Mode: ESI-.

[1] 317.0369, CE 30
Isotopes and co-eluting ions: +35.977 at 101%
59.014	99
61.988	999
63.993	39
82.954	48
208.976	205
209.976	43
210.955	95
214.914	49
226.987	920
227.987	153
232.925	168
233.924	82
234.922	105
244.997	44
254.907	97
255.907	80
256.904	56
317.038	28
Reads as inorganic or metal-containing ion. (p = 0.80). RT 0.6 min.

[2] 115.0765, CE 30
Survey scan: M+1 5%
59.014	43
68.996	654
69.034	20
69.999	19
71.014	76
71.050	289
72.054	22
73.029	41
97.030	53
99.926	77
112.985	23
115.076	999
Ion C6H11O2-, likely [M-H]- of C6H12O2; structure open. RT 0.7 min.

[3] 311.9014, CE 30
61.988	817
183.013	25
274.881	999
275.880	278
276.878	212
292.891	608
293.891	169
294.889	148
Reads as inorganic or metal-containing ion. (p = 0.80) The spectrum may be mixed. RT 0.6 min.

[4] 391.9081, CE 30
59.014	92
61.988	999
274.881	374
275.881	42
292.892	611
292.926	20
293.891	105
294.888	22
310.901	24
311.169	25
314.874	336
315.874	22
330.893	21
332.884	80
Reads as inorganic or metal-containing ion. (p = 0.80). RT 0.7 min.

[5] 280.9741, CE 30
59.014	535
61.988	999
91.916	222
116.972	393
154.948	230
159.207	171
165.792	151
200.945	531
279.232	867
Reads as inorganic or metal-containing ion. A better scan would help confirm this. (p = 0.78). RT 0.7 min.

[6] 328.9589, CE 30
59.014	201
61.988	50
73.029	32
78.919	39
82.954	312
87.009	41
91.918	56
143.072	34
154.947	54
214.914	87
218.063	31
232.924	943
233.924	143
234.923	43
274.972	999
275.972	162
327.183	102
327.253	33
Reads as inorganic or metal-containing ion. (p = 0.80). RT 0.7 min.

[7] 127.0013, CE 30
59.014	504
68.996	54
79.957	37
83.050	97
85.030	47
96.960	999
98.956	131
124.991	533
Low-mass fragments fit 59.014 C2H3O2-. RT 0.6 min.

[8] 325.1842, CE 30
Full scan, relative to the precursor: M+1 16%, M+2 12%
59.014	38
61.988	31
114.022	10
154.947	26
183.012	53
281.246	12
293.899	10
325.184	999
Tentative composition C18H29O3S-. Class: Benzene and substituted derivatives. (p = 0.72). RT 0.6 min.
Peak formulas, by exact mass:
  m/z 325.184 C18H29O3S- precursor
  m/z 183.012 C8H7O3S-
  m/z 59.014 C2H3O2-

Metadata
Organism or sample type: Homo sapiens
Instrument: Thermo Q Exactive Orbitrap
Study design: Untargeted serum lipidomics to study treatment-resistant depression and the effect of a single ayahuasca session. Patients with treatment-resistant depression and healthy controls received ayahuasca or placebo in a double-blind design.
This injection: material: blood serum; treatment: placebo; clinical group: healthy control; sample source: Blood serum; chromatography: Reversed phase; ACQUITY UPLC BEH C18 (50 x 2.1 mm, 1.7 µm)
Study: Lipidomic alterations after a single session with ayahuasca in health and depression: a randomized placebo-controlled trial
